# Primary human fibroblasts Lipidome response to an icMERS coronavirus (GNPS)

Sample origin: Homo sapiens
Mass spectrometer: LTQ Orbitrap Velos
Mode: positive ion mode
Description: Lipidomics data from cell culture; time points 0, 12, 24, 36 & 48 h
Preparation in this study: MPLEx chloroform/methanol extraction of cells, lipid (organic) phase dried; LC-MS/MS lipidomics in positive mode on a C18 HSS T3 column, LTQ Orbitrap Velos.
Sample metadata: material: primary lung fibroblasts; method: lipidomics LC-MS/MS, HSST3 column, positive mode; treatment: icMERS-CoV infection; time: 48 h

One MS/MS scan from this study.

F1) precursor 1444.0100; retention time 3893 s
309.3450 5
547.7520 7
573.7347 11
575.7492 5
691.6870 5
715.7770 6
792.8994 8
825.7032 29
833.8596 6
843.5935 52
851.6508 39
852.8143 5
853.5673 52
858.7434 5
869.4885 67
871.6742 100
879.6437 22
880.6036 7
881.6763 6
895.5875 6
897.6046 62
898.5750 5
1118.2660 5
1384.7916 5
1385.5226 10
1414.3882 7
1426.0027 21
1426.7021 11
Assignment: Tentative composition C79H146NO17P2+. What was isolated is the M+1 isotope of that ion.
